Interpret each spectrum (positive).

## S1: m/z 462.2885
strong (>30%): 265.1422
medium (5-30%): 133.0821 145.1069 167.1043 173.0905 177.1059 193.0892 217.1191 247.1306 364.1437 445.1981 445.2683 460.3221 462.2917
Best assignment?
Small ions: 145.1069 C5H13N4O+. Formula: undetermined. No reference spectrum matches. Eluted at 154 s.

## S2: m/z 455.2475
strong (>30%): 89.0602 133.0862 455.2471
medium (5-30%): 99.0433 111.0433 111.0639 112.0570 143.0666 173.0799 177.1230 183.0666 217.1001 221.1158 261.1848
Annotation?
Best ion formula, uncertain: C20H39O11+. Another ion of the same compound would help confirm this. Eluted at 156 s.

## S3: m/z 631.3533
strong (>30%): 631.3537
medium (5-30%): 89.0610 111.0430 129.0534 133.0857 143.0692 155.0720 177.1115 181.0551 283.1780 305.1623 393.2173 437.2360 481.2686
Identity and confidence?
Best ion formula, uncertain: C28H55O15+. Eluted at 178 s.

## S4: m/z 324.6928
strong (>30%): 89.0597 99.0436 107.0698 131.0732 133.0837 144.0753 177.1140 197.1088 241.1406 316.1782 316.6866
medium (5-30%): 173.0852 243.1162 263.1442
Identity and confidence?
Small ions: 107.0698 C4H11O3+, 89.0597 C4H9O2+. Commonly read as 89.0597 (polyethylene glycol unit), though other structures fit. Formula: undetermined. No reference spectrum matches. Eluted at 179 s.

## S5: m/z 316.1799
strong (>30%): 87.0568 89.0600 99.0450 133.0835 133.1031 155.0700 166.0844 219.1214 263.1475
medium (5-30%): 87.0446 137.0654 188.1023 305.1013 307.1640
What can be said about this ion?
Small ions: 99.0450 C5H7O2+, 89.0600 C4H9O2+, 87.0446 C4H7O2+. Commonly read as 89.0600 (polyethylene glycol unit), though other structures fit. Formula: undetermined. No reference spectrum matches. Eluted at 179 s.

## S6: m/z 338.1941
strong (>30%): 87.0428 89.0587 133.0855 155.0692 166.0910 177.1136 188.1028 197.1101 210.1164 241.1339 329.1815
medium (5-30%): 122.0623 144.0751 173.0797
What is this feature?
Small ions: 144.0751 C5H10N3O2+, 89.0587 C4H9O2+, 87.0428 C4H7O2+. Commonly read as 89.0587 (polyethylene glycol unit), though other structures fit. Formula: undetermined. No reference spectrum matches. Eluted at 184 s.

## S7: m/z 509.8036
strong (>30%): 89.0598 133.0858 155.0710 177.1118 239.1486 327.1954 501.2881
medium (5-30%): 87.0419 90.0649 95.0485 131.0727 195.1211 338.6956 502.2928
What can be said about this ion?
Small ions: 89.0598 C4H9O2+. Commonly read as 89.0598 (polyethylene glycol unit), though other structures fit. Formula: undetermined. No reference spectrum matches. Eluted at 197 s.

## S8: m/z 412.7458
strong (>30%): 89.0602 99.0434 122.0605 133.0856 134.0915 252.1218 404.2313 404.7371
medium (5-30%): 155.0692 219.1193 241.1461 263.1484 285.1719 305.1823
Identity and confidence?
Small ions: 89.0602 C4H9O2+. Commonly read as 89.0602 (polyethylene glycol unit), though other structures fit. Formula: undetermined. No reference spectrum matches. Eluted at 197 s.

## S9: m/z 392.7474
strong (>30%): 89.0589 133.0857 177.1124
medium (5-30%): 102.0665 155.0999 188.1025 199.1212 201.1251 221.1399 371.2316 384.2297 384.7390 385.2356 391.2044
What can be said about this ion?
Small ions: 89.0589 C4H9O2+. Commonly read as 89.0589 (polyethylene glycol unit), though other structures fit. Formula: undetermined. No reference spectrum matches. Eluted at 197 s.

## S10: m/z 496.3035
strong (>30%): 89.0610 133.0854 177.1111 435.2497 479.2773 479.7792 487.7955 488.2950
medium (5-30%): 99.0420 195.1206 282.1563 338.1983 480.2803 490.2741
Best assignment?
Losses from the precursor: NH3 to 479.2773. Small ions: 89.0610 C4H9O2+. Commonly read as 89.0610 (polyethylene glycol unit), though other structures fit. Candidate ion formulas, none certain: C25H42N3O7+ (73% of fragment height). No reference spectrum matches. Eluted at 197 s.

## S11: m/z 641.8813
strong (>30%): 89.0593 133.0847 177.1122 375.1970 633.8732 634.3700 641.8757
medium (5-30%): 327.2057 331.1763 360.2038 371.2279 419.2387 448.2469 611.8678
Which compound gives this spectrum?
Losses from the precursor: CH2O to 611.8678. Small ions: 89.0593 C4H9O2+. Commonly read as 89.0593 (polyethylene glycol unit), though other structures fit. Formula: undetermined. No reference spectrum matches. Eluted at 212 s.

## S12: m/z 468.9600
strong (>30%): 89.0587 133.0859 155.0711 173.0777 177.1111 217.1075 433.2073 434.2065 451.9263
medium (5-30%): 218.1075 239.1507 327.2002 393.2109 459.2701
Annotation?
Small ions: 89.0587 C4H9O2+. Commonly read as 89.0587 (polyethylene glycol unit), though other structures fit. Formula: undetermined. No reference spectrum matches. Eluted at 214 s.

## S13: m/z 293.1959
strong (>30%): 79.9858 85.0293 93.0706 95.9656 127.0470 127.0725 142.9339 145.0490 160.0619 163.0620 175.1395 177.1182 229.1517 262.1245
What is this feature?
Best ion formula, uncertain: C14H29O6+. A better scan would help confirm this. Some main peaks are unassigned, so the spectrum may be mixed. Eluted at 239 s.

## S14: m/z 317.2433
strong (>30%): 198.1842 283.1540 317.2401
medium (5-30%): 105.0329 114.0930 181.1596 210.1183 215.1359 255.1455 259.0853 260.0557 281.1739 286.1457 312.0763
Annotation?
Formula: undetermined. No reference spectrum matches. Eluted at 241 s.

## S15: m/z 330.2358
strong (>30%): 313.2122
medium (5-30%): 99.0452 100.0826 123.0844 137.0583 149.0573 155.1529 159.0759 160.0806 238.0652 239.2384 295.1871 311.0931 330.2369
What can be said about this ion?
Small ions: 155.1529 C9H19N2+, 99.0452 C5H7O2+. Candidate ion formulas, none certain: C16H32N3O4+ (54% of fragment height). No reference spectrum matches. Eluted at 264 s.

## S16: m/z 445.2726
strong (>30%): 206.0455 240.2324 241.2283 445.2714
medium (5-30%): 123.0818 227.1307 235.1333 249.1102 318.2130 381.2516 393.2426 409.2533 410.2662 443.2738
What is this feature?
Best ion formula, uncertain: C20H42N2NaO5S+. Another ion of the same compound would help confirm this. (p = 0.54). Eluted at 285 s.
Fragment ions: 445.2714 = C20H42N2NaO5S+ (precursor); 393.2426 = C18H37N2O5S+; 381.2516 = C19H38N2NaO2S+; 241.2283 = C14H29N2O+; 240.2324 = C15H30NO+; 235.1333 = C14H19O3+; 123.0818 = C8H11O+

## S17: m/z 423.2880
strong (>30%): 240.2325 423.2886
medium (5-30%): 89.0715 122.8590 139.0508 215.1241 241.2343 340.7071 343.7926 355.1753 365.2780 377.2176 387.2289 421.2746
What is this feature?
Likely CCCCCCCCCCCC(=O)NCCC[N+](C)(C)CC(O)CS(=O)(=O)[O-] or a close isomer (C20H42N2O5S, [M+H]+). (p = 0.72). Eluted at 288 s.
Structure candidates for C20H42N2O5S [M+H]+, most likely first: CCCCCCCCCCCC(=O)NCCC[N+](C)(C)CC(O)CS(=O)(=O)[O-] 72%; not listed 28%
Fragment ions: 423.2886 = C20H43N2O5S+ (precursor); 240.2325 = C15H30NO+; 139.0508 = C6H7N2O2+; 89.0715 = C3H9N2O+

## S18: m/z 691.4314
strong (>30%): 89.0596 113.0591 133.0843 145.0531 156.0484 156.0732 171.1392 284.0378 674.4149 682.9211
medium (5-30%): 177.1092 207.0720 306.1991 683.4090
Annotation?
Small ions: 171.1392 C10H19O2+, 89.0596 C4H9O2+. Commonly read as 89.0596 (polyethylene glycol unit), though other structures fit. Formula: undetermined. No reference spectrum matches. Eluted at 299 s.

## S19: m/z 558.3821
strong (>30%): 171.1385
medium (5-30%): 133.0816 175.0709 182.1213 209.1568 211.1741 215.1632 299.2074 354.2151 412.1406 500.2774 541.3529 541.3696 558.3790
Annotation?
Losses from the precursor: NH3 to 541.3529. Formula: undetermined. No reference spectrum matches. Eluted at 309 s.

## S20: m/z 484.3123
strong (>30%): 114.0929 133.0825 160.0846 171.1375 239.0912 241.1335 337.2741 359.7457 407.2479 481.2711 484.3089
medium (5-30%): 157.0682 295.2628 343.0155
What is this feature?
Formula: undetermined. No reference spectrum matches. Eluted at 313 s.

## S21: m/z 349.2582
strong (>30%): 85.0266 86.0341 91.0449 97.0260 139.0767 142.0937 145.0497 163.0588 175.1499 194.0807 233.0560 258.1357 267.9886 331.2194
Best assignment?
Best ion formula, uncertain: C18H37O6+. Some main peaks are unassigned, so the spectrum may be mixed. Eluted at 325 s.

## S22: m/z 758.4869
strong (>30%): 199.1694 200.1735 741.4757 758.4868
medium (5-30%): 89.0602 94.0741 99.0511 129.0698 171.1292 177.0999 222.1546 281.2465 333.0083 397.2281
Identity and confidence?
Small ions: 129.0698 C10H9+, 89.0602 C4H9O2+. Commonly read as 89.0602 (polyethylene glycol unit), though other structures fit. Formula: undetermined. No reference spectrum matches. Eluted at 346 s.

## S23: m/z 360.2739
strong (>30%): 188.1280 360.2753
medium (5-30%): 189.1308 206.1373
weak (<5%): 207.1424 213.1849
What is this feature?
Best ion formula, uncertain: C19H38NO5+. A better scan would help confirm this. (p = 0.85). Eluted at 351 s.
Fragment ions: 360.2753 = C19H38NO5+ (precursor); 213.1849 = C13H25O2+; 206.1373 = C9H20NO4+; 188.1280 = C9H18NO3+

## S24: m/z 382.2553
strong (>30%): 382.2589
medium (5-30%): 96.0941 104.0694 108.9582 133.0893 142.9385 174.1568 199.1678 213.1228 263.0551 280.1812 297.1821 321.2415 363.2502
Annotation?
Best ion formula, uncertain: C19H37NNaO5+. Another ion of the same compound would help confirm this. Eluted at 352 s.

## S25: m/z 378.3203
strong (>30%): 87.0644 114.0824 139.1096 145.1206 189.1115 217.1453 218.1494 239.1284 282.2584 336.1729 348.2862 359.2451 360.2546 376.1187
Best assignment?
Best ion formula, uncertain: C20H44NO5+. A better scan would help confirm this. Some main peaks are unassigned, so the spectrum may be mixed. Eluted at 355 s.

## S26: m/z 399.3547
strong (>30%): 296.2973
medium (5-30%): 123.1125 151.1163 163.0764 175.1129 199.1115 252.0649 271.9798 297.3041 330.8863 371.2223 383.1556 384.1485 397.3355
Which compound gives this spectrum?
Composition C23H47N2O3+; not identified further. A better scan would help confirm this. Eluted at 364 s.

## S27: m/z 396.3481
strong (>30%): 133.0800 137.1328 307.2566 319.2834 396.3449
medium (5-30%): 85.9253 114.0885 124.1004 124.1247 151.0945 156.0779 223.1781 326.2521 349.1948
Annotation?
Best ion formula, uncertain: C24H46NO3+. Some main peaks are unassigned, so the spectrum may be mixed. Eluted at 375 s.

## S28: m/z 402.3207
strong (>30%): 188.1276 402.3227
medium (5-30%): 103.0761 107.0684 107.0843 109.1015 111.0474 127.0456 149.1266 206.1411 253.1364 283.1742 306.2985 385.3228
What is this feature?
Best ion formula, uncertain: C20H45NNaO5+. Another ion of the same compound would help confirm this. Eluted at 410 s.

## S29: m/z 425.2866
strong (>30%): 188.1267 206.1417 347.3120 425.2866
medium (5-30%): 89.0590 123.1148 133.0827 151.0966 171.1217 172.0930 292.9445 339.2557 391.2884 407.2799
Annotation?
Best ion formula, uncertain: C22H42NaO6+. Another ion of the same compound would help confirm this. Eluted at 425 s.

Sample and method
Source: Homo sapiens
Acquired on: maXis
Study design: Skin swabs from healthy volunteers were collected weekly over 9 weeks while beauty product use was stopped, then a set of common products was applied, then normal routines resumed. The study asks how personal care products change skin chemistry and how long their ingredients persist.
This injection: material: skin swab, Face; method: C18 positive ESI, maXis Q-TOF; clinical group: healthy; treatment: personal products resumed; time: week 9
Title: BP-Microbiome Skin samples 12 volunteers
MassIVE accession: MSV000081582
